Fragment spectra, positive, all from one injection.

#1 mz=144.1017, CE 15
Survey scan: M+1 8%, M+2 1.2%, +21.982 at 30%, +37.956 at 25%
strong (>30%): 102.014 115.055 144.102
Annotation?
Best ion formula, uncertain: C7H14NO2+. Some main peaks are unassigned, so the spectrum may be mixed. Retention time: 0.1 min.

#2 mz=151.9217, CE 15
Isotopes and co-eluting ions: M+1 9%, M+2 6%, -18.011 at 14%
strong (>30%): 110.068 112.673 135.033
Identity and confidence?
Likely inorganic or metal-containing ion. This scan alone may not settle the call. Retention time: 0.1 min.

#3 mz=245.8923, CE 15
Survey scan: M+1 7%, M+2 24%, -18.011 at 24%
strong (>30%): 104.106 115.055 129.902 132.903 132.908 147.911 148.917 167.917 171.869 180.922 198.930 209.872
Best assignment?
Likely inorganic or metal-containing ion. This scan alone may not settle the call. Retention time: 0.2 min.

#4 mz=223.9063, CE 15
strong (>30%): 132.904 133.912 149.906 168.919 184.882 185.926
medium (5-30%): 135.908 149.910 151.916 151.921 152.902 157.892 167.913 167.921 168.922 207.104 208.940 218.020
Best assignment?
Likely inorganic or metal-containing ion. This scan alone may not settle the call. Retention time: 0.3 min.

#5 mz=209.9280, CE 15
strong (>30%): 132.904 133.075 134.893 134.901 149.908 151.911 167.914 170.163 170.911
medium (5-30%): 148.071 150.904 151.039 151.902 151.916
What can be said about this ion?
Likely inorganic or metal-containing ion. This scan alone may not settle the call. The spectrum may be mixed. Retention time: 0.3 min.

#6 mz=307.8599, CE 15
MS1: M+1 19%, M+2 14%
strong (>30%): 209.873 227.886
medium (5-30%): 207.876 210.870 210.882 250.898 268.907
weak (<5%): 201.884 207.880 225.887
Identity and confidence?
Likely inorganic or metal-containing ion. Retention time: 0.4 min.

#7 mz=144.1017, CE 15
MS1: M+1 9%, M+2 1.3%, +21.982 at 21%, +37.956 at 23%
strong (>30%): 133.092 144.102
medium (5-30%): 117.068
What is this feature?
Composition C7H14NO2+; not identified further. This scan alone may not settle the call. Retention time: 0.4 min.

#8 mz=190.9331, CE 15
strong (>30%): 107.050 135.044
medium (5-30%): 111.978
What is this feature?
Likely inorganic or metal-containing ion. This scan alone may not settle the call. Retention time: 0.4 min.

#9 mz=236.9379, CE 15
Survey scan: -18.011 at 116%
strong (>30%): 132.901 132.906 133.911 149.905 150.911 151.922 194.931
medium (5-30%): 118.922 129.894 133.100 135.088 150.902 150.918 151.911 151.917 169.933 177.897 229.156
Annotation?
Likely inorganic or metal-containing ion. This scan alone may not settle the call. Retention time: 0.4 min.

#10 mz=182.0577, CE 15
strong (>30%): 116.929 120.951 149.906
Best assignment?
Best ion formula, uncertain: C5H13NO4P+. Some main peaks are unassigned, so the spectrum may be mixed. The spectrum may be mixed. Retention time: 0.5 min.

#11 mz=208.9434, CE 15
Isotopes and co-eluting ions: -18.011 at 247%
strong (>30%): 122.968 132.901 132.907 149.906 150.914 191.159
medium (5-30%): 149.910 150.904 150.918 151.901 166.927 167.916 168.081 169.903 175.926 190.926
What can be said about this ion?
Likely inorganic or metal-containing ion. This scan alone may not settle the call. Retention time: 0.5 min.

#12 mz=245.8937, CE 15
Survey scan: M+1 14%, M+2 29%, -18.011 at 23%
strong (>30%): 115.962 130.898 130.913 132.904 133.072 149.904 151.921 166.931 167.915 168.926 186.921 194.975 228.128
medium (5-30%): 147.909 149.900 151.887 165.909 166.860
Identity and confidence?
Likely inorganic or metal-containing ion. This scan alone may not settle the call. Retention time: 0.5 min.

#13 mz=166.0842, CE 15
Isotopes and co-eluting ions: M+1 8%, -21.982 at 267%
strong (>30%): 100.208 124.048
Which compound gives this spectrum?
Best ion formula, uncertain: C7H13NNaO2+. This scan alone may not settle the call. Retention time: 0.5 min.

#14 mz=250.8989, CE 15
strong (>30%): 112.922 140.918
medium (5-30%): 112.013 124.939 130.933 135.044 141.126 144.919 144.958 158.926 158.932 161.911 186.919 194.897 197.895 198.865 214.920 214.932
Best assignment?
Likely inorganic or metal-containing ion. This scan alone may not settle the call. Retention time: 0.6 min.

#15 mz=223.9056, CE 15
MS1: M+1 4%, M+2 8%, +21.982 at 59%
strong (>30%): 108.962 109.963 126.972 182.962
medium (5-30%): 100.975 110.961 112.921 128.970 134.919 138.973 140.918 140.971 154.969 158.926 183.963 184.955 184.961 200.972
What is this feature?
Likely inorganic or metal-containing ion. Retention time: 0.6 min.

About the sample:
MS platform: Waters SYNAPT G2-S
